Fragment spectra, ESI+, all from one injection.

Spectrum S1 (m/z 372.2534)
> 103.0389;27 (C4H7O3+)
> 119.0861;100 (C9H11+)
> 133.0649;20 (C9H9O+)
> 159.1156;28 (C12H15+)
> 166.1013;9
> 207.1015;22 (C12H15O3+)
> 229.1340;13
> 327.1984;42
> 355.1080;58
> 372.2533;9 (C23H34NO3+ (precursor))
-> Ion formula probably C23H34NO3+. A better scan would help confirm this. Retention 1.7 min.

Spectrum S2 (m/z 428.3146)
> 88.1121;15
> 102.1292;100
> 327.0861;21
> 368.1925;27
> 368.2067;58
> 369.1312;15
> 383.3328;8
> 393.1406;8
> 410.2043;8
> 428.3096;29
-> Ion formula probably C27H42NO3+. Retention 1.7 min.

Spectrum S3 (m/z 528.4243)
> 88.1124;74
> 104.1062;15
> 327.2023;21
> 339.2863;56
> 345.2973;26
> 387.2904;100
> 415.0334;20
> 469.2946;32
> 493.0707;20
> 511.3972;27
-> Mass differences fit NH3 to 511.3972. Candidate ion formulas, none certain: C30H58NO6+ (47% of fragment height). If C30H58NO6+: assigned ions: 511.3972 C30H55O6+, 345.2973 C20H41O4+, 339.2863 C21H39O3+. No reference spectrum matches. Retention 1.7 min.

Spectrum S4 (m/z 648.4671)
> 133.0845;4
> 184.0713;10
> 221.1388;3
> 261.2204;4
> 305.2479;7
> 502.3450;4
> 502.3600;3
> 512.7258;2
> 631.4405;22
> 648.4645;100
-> Mass differences fit NH3 to 631.4405. Formula: undetermined. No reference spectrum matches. Retention 1.7 min.

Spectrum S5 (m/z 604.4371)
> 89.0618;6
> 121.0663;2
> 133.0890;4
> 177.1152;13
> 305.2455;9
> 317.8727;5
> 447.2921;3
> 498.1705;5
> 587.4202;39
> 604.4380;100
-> Composition C32H62NO9+; not identified further. A better scan would help confirm this. Retention 1.7 min.

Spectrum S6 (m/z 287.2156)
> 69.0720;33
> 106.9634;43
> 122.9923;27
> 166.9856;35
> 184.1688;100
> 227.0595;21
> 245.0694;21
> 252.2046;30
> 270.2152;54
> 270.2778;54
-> Formula: undetermined. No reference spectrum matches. Retention 1.8 min.

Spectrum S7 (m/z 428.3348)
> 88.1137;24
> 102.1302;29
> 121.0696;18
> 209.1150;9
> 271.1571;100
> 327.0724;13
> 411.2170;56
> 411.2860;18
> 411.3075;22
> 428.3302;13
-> Composition C24H46NO5+; not identified further. A better scan would help confirm this. Some main peaks are unassigned, so the spectrum may be mixed. Retention 1.8 min.

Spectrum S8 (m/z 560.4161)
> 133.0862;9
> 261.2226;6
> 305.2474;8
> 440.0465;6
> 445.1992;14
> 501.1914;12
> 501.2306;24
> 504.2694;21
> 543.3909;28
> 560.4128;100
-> Mass differences fit NH3 to 543.3909. Formula: undetermined. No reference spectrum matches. Retention 1.9 min.

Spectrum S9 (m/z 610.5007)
> 184.0749;12 (C12H10NO+)
> 279.2319;18 (C18H31O2+)
> 355.0706;32
> 389.3562;12
> 523.3443;13
> 548.2956;23
> 557.4490;36
> 575.4705;100 (C36H63O5+)
> 593.4774;46 (C36H65O6+)
> 610.5040;15 (C36H68NO6+ (precursor))
-> C36H68NO6+; most likely C36H64O6 as [M+NH4]+. No structure assigned. A better scan would help confirm this. Retention 1.9 min.

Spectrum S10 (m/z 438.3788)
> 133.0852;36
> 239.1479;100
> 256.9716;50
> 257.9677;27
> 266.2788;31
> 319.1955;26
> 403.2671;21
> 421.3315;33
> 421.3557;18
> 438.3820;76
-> Composition C23H52NO6+; not identified further. A better scan would help confirm this. Retention 2.0 min.

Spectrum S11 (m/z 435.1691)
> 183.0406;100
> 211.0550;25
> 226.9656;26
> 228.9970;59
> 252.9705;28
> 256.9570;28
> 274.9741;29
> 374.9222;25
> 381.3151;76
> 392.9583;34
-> Ion formula probably C19H33O7P2+. A better scan would help confirm this. Retention 2.1 min.

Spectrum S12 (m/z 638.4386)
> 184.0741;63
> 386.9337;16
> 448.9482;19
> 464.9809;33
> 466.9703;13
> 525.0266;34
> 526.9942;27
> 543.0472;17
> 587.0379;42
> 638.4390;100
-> A weak lead: PS O-26:0, C32H64NO9P, [M+H]+. Retention 2.1 min.

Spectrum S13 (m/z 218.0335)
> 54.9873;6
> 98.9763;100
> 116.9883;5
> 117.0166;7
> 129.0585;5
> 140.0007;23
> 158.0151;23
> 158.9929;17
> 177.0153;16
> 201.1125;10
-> Likely calcium adduct ion: CaC6H12NO5+. Retention 2.1 min.

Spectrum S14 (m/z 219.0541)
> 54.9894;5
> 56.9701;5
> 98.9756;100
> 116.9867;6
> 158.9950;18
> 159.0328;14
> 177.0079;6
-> Likely metal adduct ion. Retention 2.1 min.

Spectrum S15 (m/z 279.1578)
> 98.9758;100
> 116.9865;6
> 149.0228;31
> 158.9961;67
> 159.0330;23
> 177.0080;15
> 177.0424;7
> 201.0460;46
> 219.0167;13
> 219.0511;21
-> Likely calcium adduct ion: CaC10H27N2O4+. Retention 2.1 min.

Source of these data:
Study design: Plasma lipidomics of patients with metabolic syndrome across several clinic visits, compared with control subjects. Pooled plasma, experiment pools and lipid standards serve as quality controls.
Run details: run type: pooled QC
Dataset: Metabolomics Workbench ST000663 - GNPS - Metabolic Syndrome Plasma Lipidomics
Tags: Metabolomics Workbench, ST000663, MS analysis
